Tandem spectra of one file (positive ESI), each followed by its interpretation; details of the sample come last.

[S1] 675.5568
m/z 357.280 (100) [C24H37O2+]
m/z 355.265 (61) [C24H35O2+]
m/z 358.283 (27)
m/z 356.267 (15)
m/z 247.170 (13) [C16H23O2+]
m/z 329.159 (12)
m/z 299.258 (11) [C18H35O3+]
m/z 123.042 (10)
m/z 221.155 (9) [C14H21O2+]
m/z 209.079 (8) [C11H13O4+]
m/z 337.255 (8)
m/z 137.057 (7)
m/z 255.121 (7) [C13H19O5+]
m/z 123.080 (7)
Annotation: Likely formula C42H74O6 ([M+H]+, ion C42H75O6+). Likely class: Steroids and steroid derivatives. A better scan would help confirm this. tR 580 s.
Structure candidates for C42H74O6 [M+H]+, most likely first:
CCCCCCC(O)CCCCCCCCCCC(=O)OC1CCC2(C)C(CCC3C2CC(O)C2(C)C(C(C)CCC(=O)O)CCC32)C1 (in silico), p=0.07
CCCCCCC(O)CCCCCCCCCCC(=O)OC1CCC2(C)C(C1)CC(O)C1C2CCC2(C)C(C(C)CCC(=O)O)CCC12 (in silico), p=0.05
none of these, p=0.88

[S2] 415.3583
m/z 151.076 (100) [C9H11O2+]
m/z 191.107 (27) [C12H15O2+]
m/z 152.079 (10)
m/z 177.092 (9) [C11H13O2+]
m/z 123.080 (6)
m/z 205.122 (6) [C13H17O2+]
m/z 165.090 (3)
m/z 192.110 (3)
m/z 209.078 (2)
m/z 123.041 (2)
Annotation: Likely formula C28H46O2 ([M+H]+, ion C28H47O2+). Likely class: Prenol lipids. tR 508 s.
Structure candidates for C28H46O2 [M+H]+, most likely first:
CC(C)=CCCC(C)CCCC(C)CCCC1(C)CCc2cc(O)c(C)c(C)c2O1, p=0.15
CC(C)=CCCC(C)CCCC(C)CCCC1(C)CCc2c(C)c(O)cc(C)c2O1, p=0.13
none of these, p=0.72

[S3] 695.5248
m/z 695.525 (100) [C42H72NaO6+ precursor]
m/z 321.242 (29)
m/z 264.271 (17)
m/z 123.081 (10)
m/z 323.149 (10)
m/z 209.078 (10) [C9H14NaO4+]
m/z 137.057 (10) [C6H10NaO2+]
m/z 329.160 (9)
m/z 123.041 (8)
m/z 381.191 (8)
m/z 255.121 (7)
m/z 341.158 (7)
m/z 195.100 (7)
m/z 251.129 (7) [C14H19O4+]
Annotation: [M+Na]+ of C42H72O6; a weak lead is CCCCCCCCC=CCCCCCCCC(=O)OC1CCC2(C)C(C1)CC(O)C1C2CC(O)C2(C)C(C(C)CCC(=O)O)CCC12 or something close to it. Another ion of the same compound would help confirm this. tR 592 s.

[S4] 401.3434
m/z 137.060 (100) [C8H9O2+]
m/z 177.092 (29) [C11H13O2+]
m/z 163.076 (13) [C10H11O2+]
m/z 191.108 (10) [C12H15O2+]
m/z 138.064 (10)
m/z 151.075 (5) [C9H11O2+]
m/z 109.064 (5) [C7H9O+]
m/z 178.095 (3)
m/z 149.097 (2)
m/z 197.078 (2)
Annotation: Ion formula C27H45O2+; adduct and structure open. Likely class: Prenol lipids. A better scan would help confirm this. tR 491 s.
Structure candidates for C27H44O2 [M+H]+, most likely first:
CC(=CCCC1(C)CCc2cc(O)cc(C)c2O1)CCCC(C)CCCC(C)C, p=0.30
none of these, p=0.70

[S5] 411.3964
m/z 145.134 (100) [C7H17N2O+]
m/z 128.107 (55) [C7H14NO+]
m/z 86.097 (39) [C5H12N+]
m/z 209.080 (19)
m/z 223.093 (17)
m/z 123.042 (17)
m/z 411.395 (16) [C25H51N2O2+ precursor]
m/z 409.220 (14)
m/z 146.136 (12)
m/z 123.118 (10) [C9H15+]
m/z 123.081 (10)
m/z 109.101 (10) [C8H13+]
m/z 369.390 (10)
m/z 109.065 (9) [C7H9O+]
Annotation: Best ion formula, uncertain: C25H51N2O2+. tR 492 s.
Structure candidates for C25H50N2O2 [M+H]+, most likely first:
CCCCCCCCCCCCCCCCCC(=O)NCCCCCNC(C)=O (in silico), p=0.20
none of these, p=0.80

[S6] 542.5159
m/z 524.507 (100) [C33H66NO3+]
m/z 270.279 (58) [C17H36NO+]
m/z 123.080 (53)
m/z 252.269 (51) [C17H34N+]
m/z 525.509 (37)
m/z 123.042 (33)
m/z 181.085 (31)
m/z 195.099 (29)
m/z 237.110 (28)
m/z 123.117 (25) [C9H15+]
m/z 295.150 (25)
m/z 209.079 (25)
m/z 137.058 (23) [C8H9O2+]
m/z 124.088 (23)
Annotation: Likely formula C33H67NO4 ([M+H]+, ion C33H68NO4+). tR 622 s.

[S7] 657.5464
m/z 357.279 (100) [C24H37O2+]
m/z 358.284 (28)
m/z 123.041 (18)
m/z 329.160 (13)
m/z 247.170 (12) [C16H23O2+]
m/z 123.080 (12)
m/z 181.085 (12) [C10H13O3+]
m/z 295.154 (12) [C16H23O5+]
m/z 311.147 (12)
m/z 197.079 (11) [C10H13O4+]
m/z 161.133 (11) [C12H17+]
m/z 237.110 (9) [C13H17O4+]
m/z 265.255 (9) [C18H33O+]
m/z 179.105 (9) [C11H15O2+]
Annotation: Best ion formula, uncertain: C42H73O5+. tR 588 s.
Structure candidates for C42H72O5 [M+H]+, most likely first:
CCCCCCCCC=CCCCCCCCC(=O)OC1CCC2(C)C(CCC3C2CC(O)C2(C)C(C(C)CCC(=O)O)CCC32)C1, p=0.12
CCCCCCCCC=CCCCCCCCC(=O)OC1CC2CC(O)CCC2(C)C2CCC3(C)C(C(C)CCC(=O)O)CCC3C12, p=0.08
CCCCCCCCC=CCCCCCCCC(=O)OC1CCC2(C)C(C1)CC(O)C1C2CCC2(C)C(C(C)CCC(=O)O)CCC12 (in silico), p=0.04
none of these, p=0.76

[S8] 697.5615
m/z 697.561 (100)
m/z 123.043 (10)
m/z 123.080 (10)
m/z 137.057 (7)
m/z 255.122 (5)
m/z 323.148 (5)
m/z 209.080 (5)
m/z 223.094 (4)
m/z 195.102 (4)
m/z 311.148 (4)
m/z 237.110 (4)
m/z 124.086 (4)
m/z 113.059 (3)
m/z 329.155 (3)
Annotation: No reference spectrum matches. Formula candidates: C39H78NaO8+ 0.11. tR 656 s.

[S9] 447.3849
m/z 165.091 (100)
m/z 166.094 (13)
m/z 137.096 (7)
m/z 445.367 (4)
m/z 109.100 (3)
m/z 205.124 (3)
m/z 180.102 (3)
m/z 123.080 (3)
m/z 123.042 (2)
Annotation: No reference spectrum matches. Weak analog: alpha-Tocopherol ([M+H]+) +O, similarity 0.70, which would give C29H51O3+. No formula scored well. tR 531 s.

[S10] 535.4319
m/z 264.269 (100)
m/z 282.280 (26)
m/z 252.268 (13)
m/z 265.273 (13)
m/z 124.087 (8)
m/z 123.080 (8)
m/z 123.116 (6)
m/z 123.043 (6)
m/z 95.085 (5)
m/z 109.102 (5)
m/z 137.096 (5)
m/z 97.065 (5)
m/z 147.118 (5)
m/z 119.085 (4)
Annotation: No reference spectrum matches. Formula candidates: C28H59N2O7+ 0.14. Low-mass fragments fit 109.102 C8H13+. tR 651 s.

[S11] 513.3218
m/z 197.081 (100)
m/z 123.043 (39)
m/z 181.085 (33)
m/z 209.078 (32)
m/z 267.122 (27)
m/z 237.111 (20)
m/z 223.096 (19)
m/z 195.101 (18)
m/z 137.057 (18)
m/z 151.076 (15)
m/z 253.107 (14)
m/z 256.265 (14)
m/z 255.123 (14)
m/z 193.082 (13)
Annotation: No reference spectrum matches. No formula scored well. tR 479 s.

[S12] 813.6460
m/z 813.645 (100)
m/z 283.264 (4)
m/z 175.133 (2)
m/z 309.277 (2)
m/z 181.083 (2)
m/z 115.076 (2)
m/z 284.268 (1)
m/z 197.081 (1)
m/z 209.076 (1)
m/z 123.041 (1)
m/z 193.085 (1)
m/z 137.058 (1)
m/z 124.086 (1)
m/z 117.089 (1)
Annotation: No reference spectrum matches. No formula scored well. tR 679 s.

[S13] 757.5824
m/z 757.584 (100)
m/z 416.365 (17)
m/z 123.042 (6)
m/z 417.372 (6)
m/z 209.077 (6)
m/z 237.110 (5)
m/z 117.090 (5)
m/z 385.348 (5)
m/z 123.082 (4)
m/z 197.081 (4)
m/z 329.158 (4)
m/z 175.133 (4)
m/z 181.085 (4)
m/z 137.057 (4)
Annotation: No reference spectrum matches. No formula scored well. tR 619 s.

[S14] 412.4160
m/z 123.081 (100)
m/z 209.080 (53)
m/z 395.391 (49) [C26H51O2+]
m/z 394.408 (42) [C26H52NO+]
m/z 151.074 (41)
m/z 123.041 (37)
m/z 223.096 (32)
m/z 121.102 (32)
m/z 124.087 (32)
m/z 97.065 (31) [C6H9O+]
m/z 109.065 (30) [C7H9O+]
m/z 139.075 (26)
m/z 137.095 (24) [C9H13O+]
m/z 123.116 (24) [C9H15+]
Annotation: Best ion formula, uncertain: C26H54NO2+. tR 606 s.

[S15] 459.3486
m/z 165.091 (100) [C10H13O2+]
m/z 162.022 (45)
m/z 205.122 (22) [C13H17O2+]
m/z 191.106 (20) [C12H15O2+]
m/z 149.097 (18) [C10H13O+]
m/z 166.094 (17)
m/z 197.080 (17) [C10H13O4+]
m/z 457.352 (16)
m/z 97.065 (16) [C6H9O+]
m/z 123.042 (15)
m/z 459.345 (15) [C29H47O4+ precursor]
m/z 177.092 (14) [C11H13O2+]
m/z 137.096 (14) [C9H13O+]
m/z 137.056 (12)
Annotation: Best ion formula, uncertain: C29H47O4+. Likely class: Prenol lipids. tR 471 s.

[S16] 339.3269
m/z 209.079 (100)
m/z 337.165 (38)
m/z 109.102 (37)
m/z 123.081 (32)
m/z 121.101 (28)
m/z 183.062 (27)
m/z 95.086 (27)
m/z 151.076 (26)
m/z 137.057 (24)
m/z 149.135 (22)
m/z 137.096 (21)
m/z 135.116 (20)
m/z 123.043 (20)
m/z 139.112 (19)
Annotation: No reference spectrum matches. No formula scored well. Low-mass fragments fit 109.102 C8H13+, 95.086 C7H11+. tR 494 s.

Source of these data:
Species: Homo sapiens
Mass spectrometer: maXis
Preparation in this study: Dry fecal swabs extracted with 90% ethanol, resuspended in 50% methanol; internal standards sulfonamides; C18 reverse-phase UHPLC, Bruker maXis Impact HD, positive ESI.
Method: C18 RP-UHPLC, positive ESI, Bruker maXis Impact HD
Material: feces (swab extract)
Extract: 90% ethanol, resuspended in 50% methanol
Title: feeding study
Accession: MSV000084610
